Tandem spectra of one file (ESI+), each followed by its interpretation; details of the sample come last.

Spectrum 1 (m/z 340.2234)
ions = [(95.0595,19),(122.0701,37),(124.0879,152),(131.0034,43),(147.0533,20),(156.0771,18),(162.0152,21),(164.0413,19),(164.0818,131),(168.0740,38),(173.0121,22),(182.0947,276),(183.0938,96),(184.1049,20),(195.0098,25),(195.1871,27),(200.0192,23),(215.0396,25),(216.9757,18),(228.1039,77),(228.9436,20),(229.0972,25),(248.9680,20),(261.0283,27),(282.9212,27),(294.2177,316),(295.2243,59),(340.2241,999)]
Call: C17H30N3O4+; most likely C17H29N3O4 as [M+H]+. No structure assigned. Class: Carboxylic acids and derivatives. A better scan would help confirm this. It comes off at 147 s.
Structure candidates for C17H29N3O4 [M+H]+, most likely first: CCCCCCCCOC(=O)CCNC(Cc1cnc[nH]1)C(=O)O (in silico) 18%; not listed 82%
Assigned peaks: m/z 95.0595 C5H7N2+; m/z 122.0701 C6H8N3+; m/z 156.0771 C6H10N3O2+ loss of C11H20O2; m/z 164.0818 C8H10N3O+ loss of C9H20O3; m/z 182.0947 C13H12N+ loss of C4H18N2O4; m/z 294.2177 C16H28N3O2+ loss of CH2O2; m/z 340.2241 C17H30N3O4+ precursor

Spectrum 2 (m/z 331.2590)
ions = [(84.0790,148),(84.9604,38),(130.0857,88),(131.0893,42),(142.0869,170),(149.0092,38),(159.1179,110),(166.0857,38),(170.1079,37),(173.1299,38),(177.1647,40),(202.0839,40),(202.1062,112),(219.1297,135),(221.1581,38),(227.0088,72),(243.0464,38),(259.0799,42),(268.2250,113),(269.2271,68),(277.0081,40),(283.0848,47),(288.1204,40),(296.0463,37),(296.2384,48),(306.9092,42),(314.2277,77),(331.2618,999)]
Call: Low-mass fragments fit 142.0869 C7H12NO2+. No confident formula. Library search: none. It comes off at 149 s.

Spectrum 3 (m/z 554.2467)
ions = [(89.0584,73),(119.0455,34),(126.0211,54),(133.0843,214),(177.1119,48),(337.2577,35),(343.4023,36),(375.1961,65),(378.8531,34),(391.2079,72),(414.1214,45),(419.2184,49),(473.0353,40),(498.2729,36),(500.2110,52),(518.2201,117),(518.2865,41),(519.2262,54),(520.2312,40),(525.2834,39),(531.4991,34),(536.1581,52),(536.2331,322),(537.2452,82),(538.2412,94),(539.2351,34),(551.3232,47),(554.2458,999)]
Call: Mass differences fit H2O to 536.2331. Low-mass fragments fit 89.0584 C4H9O2+. No confident formula. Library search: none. It comes off at 151 s.

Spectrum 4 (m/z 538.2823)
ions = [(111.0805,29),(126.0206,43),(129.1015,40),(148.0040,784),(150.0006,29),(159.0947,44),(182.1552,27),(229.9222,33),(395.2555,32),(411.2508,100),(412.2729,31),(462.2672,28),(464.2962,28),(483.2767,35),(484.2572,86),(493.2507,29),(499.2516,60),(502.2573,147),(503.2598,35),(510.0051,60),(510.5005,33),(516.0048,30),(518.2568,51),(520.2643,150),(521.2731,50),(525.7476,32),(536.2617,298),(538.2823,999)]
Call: C26H45NNaO7S+; most likely C26H45NO7S as [M+Na]+. No structure assigned. Class: Steroids and steroid derivatives. It comes off at 153 s.
Structure candidates for C26H45NO7S [M+Na]+, most likely first: CC(CCC(=O)NCCS(=O)(=O)O)C1CCC2C3(O)CCC4CC(O)CCC4(C)C3CC(O)C12C 7%; taurohyocholic acid, CC(CCC(=O)NCCS(=O)(=O)O)C1CCC2C3C(O)C(O)C4CC(O)CCC4(C)C3CCC12C 6%; CC(CCC(=O)NCCS(=O)(=O)O)C1CCC2C3CC(O)C4CC(O)CCC4(C)C3CC(O)C12C 3%; not listed 84%
Assigned peaks: m/z 126.0206 C2H8NO3S+; m/z 148.0040 C2H7NNaO3S+; m/z 538.2823 C26H45NNaO7S+ precursor

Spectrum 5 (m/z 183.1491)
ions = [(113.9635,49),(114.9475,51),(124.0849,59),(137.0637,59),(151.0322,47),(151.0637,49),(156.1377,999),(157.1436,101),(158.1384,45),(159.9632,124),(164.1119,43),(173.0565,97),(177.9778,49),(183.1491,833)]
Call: C10H19N2O+; most likely C10H18N2O as [M+H]+. No structure assigned. A better scan would help confirm this. It comes off at 154 s.
Assigned peaks: m/z 156.1377 C9H18NO+ loss of HCN; m/z 183.1491 C10H19N2O+ precursor

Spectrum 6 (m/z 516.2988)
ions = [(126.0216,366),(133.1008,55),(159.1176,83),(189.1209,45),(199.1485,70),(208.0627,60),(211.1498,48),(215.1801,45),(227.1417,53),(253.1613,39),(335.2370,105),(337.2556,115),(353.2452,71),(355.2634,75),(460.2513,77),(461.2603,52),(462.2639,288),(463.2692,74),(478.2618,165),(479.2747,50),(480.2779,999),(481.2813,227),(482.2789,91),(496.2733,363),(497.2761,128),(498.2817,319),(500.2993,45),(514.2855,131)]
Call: Likely taurohyocholic acid, CC(CCC(=O)NCCS(=O)(=O)O)C1CCC2C3C(O)C(O)C4CC(O)CCC4(C)C3CCC12C or a close isomer (C26H45NO7S, [M+H]+). It comes off at 156 s.
Structure candidates for C26H45NO7S [M+H]+, most likely first: taurohyocholic acid, CC(CCC(=O)NCCS(=O)(=O)O)C1CCC2C3C(O)C(O)C4CC(O)CCC4(C)C3CCC12C 13%; CC(CCC(=O)NCCS(=O)(=O)O)C1CCC2C3CC(O)C4CC(O)CCC4(C)C3CC(O)C12C 5%; CC(CCC(=O)NCCS(=O)(=O)O)C1CCC2C3(O)CCC4CC(O)CCC4(C)C3CC(O)C12C 3%; not listed 79%
Assigned peaks: m/z 126.0216 C2H8NO3S+; m/z 133.1008 C10H13+; m/z 159.1176 C12H15+; m/z 199.1485 C15H19+; m/z 208.0627 C7H14NO4S+; m/z 211.1498 C13H23S+; m/z 215.1801 C16H23+; m/z 227.1417 C16H19O+; m/z 353.2452 C24H33O2+ loss of C2H13NO5S; m/z 480.2779 C26H42NO5S+ loss of 2 H2O

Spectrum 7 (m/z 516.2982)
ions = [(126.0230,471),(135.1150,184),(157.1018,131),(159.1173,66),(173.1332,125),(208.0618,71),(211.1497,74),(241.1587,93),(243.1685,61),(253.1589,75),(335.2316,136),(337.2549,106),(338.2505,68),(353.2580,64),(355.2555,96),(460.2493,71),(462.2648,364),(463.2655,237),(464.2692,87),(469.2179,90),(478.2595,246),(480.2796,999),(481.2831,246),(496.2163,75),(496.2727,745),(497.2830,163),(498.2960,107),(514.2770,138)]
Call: Likely taurohyocholic acid, CC(CCC(=O)NCCS(=O)(=O)O)C1CCC2C3C(O)C(O)C4CC(O)CCC4(C)C3CCC12C or a close isomer (C26H45NO7S, [M+H]+). It comes off at 157 s.
Structure candidates for C26H45NO7S [M+H]+, most likely first: taurohyocholic acid, CC(CCC(=O)NCCS(=O)(=O)O)C1CCC2C3C(O)C(O)C4CC(O)CCC4(C)C3CCC12C 12%; CC(CCC(=O)NCCS(=O)(=O)O)C1CCC2C3CC(O)C4CC(O)CCC4(C)C3CC(O)C12C 5%; CC(CCC(=O)NCCS(=O)(=O)O)C1CCC2C3(O)CCC4CC(O)CCC4(C)C3CC(O)C12C 3%; not listed 80%
Assigned peaks: m/z 126.0230 C2H8NO3S+; m/z 157.1018 C12H13+; m/z 159.1173 C12H15+; m/z 173.1332 C13H17+; m/z 208.0618 C7H14NO4S+; m/z 211.1497 C13H23S+; m/z 241.1587 C17H21O+; m/z 253.1589 C18H21O+; m/z 337.2549 C21H37OS+ loss of C5H9NO6; m/z 462.2648 C26H40NO4S+ loss of 3 H2O; m/z 480.2796 C26H42NO5S+ loss of 2 H2O

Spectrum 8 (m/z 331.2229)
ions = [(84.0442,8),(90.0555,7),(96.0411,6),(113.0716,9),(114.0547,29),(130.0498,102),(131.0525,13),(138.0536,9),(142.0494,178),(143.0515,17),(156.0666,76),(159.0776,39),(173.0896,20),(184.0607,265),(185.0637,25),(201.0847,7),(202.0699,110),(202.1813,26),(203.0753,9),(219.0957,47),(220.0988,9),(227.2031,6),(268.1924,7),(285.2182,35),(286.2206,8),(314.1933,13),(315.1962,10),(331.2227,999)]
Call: C16H31N2O5+; most likely C16H30N2O5 as [M+H]+. No structure assigned. It comes off at 158 s.
Structure candidates for C16H30N2O5 [M+H]+, most likely first: CCCCC(CC)COC(=O)CCNC(CCC(N)=O)C(=O)O (in silico) 10%; CCCCCCCCOC(=O)CCNC(CCC(N)=O)C(=O)O (in silico) 3%; not listed 87%
Assigned peaks: m/z 114.0547 C5H8NO2+; m/z 130.0498 C5H8NO3+; m/z 142.0494 C6H8NO3+ loss of C10H23NO2; m/z 202.0699 C8H12NO5+ loss of C8H19N; m/z 202.1813 C11H24NO2+ loss of C5H7NO3; m/z 219.0957 C8H15N2O5+ loss of C8H16; m/z 285.2182 C15H29N2O3+ loss of CH2O2; m/z 314.1933 C16H28NO5+ loss of NH3; m/z 331.2227 C16H31N2O5+ precursor

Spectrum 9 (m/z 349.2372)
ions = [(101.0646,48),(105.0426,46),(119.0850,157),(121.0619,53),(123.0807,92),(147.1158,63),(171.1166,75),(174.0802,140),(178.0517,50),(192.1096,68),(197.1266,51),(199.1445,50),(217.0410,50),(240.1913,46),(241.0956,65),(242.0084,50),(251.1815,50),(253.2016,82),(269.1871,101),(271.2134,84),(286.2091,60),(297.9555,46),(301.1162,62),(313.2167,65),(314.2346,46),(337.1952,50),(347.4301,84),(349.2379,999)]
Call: The ion is C21H33O4+. It comes off at 158 s.

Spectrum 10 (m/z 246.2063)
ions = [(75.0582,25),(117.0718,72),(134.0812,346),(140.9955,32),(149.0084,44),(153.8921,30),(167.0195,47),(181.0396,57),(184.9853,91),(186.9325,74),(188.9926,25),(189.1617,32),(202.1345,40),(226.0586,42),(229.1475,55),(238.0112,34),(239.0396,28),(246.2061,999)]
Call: Ion formula probably C13H28NO3+. A better scan would help confirm this. It comes off at 159 s.

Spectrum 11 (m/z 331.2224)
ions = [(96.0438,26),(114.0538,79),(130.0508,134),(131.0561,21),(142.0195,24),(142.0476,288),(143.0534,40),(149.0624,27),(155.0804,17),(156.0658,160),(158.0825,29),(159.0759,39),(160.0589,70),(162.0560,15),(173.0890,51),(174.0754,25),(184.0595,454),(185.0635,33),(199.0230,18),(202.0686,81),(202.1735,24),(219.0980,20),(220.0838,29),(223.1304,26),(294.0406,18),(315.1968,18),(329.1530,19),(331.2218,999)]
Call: The ion is C16H31N2O5+. A better scan would help confirm this. It comes off at 160 s.

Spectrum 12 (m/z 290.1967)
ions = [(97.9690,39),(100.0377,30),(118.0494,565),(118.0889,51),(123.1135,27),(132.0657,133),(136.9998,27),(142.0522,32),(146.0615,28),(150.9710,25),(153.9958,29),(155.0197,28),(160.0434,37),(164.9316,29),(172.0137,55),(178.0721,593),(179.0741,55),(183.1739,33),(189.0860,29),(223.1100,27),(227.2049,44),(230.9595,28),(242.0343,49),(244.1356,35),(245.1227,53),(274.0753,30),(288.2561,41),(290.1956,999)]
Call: C14H28NO5+; most likely C14H27NO5 as [M+H]+. No structure assigned. A better scan would help confirm this. It comes off at 161 s.
Assigned peaks: m/z 118.0494 C4H8NO3+ loss of C10H20O2; m/z 132.0657 C5H10NO3+ loss of C9H18O2; m/z 178.0721 C6H12NO5+ loss of C8H16; m/z 183.1739 C12H23O+ loss of C2H5NO4; m/z 290.1956 C14H28NO5+ precursor

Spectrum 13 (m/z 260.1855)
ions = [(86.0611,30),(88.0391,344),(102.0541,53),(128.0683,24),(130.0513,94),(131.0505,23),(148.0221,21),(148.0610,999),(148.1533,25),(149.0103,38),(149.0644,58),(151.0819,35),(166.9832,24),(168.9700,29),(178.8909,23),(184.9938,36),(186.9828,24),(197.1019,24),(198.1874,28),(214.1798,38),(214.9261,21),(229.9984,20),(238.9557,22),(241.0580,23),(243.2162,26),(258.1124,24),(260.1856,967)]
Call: Ion formula probably C13H26NO4+. A better scan would help confirm this. It comes off at 162 s.
Assigned peaks: m/z 88.0391 C3H6NO2+ loss of C10H20O2; m/z 102.0541 C4H8NO2+ loss of C9H18O2; m/z 148.0610 C5H10NO4+ loss of C8H16; m/z 260.1856 C13H26NO4+ precursor

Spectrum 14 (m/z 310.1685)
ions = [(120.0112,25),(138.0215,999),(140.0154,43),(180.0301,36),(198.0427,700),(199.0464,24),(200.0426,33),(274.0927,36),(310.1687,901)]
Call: Ranked ion formulas (unconfirmed): C13H28NO5S+, score 0.66. The first would be C13H27NO5S as [M+H]+. If C13H28NO5S+: main product ions: 198.0427 C5H12NO5S+, 140.0154 C6H6NOS+, 138.0215 C3H8NO3S+. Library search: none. It comes off at 162 s.

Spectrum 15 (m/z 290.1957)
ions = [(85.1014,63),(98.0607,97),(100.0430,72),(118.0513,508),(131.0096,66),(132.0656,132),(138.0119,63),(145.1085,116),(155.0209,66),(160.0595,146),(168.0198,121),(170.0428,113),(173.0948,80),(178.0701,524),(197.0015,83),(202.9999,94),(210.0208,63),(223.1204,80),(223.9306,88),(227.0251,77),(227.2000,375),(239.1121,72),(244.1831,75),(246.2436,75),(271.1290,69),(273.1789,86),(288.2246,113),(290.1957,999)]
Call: Ion formula probably C14H28NO5+. It comes off at 162 s.

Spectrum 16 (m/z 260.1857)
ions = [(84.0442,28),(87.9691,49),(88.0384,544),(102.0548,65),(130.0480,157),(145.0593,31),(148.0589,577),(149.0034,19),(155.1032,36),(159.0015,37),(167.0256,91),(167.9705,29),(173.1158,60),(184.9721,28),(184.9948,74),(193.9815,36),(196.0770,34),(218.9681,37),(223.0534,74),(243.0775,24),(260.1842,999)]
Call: Ion formula probably C13H26NO4+. A better scan would help confirm this. It comes off at 163 s.
Assigned peaks: m/z 84.0442 C4H6NO+ loss of C9H20O3; m/z 88.0384 C3H6NO2+ loss of C10H20O2; m/z 102.0548 C4H8NO2+ loss of C9H18O2; m/z 148.0589 C5H10NO4+ loss of C8H16; m/z 173.1158 C9H17O3+ loss of C4H9NO; m/z 260.1842 C13H26NO4+ precursor

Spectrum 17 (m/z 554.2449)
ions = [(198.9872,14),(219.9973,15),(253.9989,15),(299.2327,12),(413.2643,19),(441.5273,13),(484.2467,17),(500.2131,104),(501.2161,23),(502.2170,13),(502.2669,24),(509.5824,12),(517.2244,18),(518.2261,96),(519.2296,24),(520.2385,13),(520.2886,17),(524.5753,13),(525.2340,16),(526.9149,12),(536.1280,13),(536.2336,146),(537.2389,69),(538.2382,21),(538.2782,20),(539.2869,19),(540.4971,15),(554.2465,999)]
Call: Mass differences fit H2O to 536.2336, 2 H2O to 518.2261, 3 H2O to 500.2131. Ranked ion formulas (unconfirmed): C23H40NO14+, score 0.77. The first would be C23H39NO14 as [M+H]+. If C23H40NO14+: main product ions: 536.2336 C23H38NO13+, 518.2261 C23H36NO12+, 500.2131 C23H34NO11+, 253.9989 C2H8NO13+. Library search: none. It comes off at 163 s.

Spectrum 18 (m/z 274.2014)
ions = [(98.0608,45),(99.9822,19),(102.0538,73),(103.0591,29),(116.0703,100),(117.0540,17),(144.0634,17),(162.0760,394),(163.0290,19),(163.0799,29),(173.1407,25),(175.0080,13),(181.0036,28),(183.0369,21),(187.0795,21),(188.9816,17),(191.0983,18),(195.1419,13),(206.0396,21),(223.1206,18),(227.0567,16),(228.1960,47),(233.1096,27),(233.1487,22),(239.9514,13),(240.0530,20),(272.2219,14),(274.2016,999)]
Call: C14H28NO4+; most likely C14H27NO4 as [M+H]+. No structure assigned. A better scan would help confirm this. It comes off at 165 s.
Assigned peaks: m/z 98.0608 C5H8NO+ loss of C9H20O3; m/z 102.0538 C4H8NO2+ loss of C10H20O2; m/z 116.0703 C5H10NO2+ loss of C9H18O2; m/z 117.0540 C5H9O3+ loss of C9H19NO; m/z 162.0760 C6H12NO4+ loss of C8H16; m/z 228.1960 C13H26NO2+ loss of CH2O2; m/z 274.2016 C14H28NO4+ precursor

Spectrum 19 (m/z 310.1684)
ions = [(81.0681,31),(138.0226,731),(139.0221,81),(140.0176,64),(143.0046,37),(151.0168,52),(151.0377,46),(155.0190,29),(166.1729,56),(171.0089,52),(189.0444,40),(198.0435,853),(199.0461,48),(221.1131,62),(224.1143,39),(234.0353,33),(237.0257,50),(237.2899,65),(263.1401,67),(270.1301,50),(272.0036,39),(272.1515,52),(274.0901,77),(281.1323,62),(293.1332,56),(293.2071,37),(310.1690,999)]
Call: Ranked ion formulas (unconfirmed): C13H28NO5S+, score 0.14. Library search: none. It comes off at 165 s.

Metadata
Species: Mus musculus
Acquired on: maXis
Title: CalTech murine model autism study
Tags: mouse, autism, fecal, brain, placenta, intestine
